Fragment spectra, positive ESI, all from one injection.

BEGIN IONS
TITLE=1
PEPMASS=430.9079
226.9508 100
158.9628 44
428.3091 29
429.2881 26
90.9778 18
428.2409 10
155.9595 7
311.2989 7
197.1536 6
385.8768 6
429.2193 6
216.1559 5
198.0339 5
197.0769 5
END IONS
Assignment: Likely inorganic or metal-containing ion. A better scan would help confirm this. Confidence 0.55. Elutes at 597 s.

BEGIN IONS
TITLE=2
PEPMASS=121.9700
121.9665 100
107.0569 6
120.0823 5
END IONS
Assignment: Likely inorganic or metal-containing ion. A better scan would help confirm this. Confidence 0.72. Elutes at 598 s.

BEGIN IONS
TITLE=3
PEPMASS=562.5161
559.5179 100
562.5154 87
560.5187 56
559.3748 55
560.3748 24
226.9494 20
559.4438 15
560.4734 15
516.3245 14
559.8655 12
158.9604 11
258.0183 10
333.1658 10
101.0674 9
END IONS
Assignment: Best ion formula, uncertain: C36H68NO3+. A better scan would help confirm this. Elutes at 602 s.

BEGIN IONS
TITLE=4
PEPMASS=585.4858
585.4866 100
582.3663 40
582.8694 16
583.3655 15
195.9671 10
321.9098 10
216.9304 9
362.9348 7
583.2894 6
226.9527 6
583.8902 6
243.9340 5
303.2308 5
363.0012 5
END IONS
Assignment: Best ion formula, uncertain: C36H66NaO4+. A better scan would help confirm this. Elutes at 605 s.

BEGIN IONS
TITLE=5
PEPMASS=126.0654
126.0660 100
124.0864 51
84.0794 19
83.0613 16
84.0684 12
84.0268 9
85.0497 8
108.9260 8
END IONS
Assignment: Best ion formula, uncertain: C5H8N3O+. A better scan would help confirm this. Elutes at 605 s.

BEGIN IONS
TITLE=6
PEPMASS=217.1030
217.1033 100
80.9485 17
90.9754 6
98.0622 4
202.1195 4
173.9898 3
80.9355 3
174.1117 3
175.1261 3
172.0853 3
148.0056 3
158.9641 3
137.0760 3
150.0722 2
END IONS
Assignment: Likely inorganic or metal-containing ion. A better scan would help confirm this. Confidence 0.74. Elutes at 609 s.

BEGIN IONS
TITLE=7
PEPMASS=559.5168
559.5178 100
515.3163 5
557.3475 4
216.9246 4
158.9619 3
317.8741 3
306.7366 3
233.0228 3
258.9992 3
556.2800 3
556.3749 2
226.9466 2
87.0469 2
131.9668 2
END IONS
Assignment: Best ion formula, uncertain: C34H68N2NaO2+. This ion alone may not settle the call. Elutes at 618 s.

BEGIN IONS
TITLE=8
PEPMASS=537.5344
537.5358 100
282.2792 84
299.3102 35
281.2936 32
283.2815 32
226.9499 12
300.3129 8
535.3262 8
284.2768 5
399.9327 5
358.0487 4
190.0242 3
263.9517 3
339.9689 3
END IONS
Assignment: C34H69N2O2+; most likely C34H68N2O2 as [M+H]+. No structure assigned. A better scan would help confirm this. Confidence 0.71. Elutes at 621 s.
Annotated peaks: 537.5358 precursor; 282.2792 C18H36NO+; 281.2936 C18H37N2+
Structure candidates for C34H68N2O2 [M+H]+, most likely first: N-[2-(hexadecanoylamino)ethyl]hexadecanamide, CCCCCCCCCCCCCCCC(=O)NCCNC(=O)CCCCCCCCCCCCCCC (22%); 2-hexyl-N-[2-(2-hexyldecanoylamino)ethyl]decanamide, CCCCCCCCC(CCCCCC)C(=O)NCCNC(=O)C(CCCCCC)CCCCCCCC (4%); none of these (74%)

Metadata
Source: Homo sapiens
MS platform: impact
Sample metadata: material: feces; method: C18 reverse phase, ESI positive, Maxis Impact HD; clinical group: healthy; extract: ethanol-water (9:1); time: day 0
Data set: Malawi Legume Study
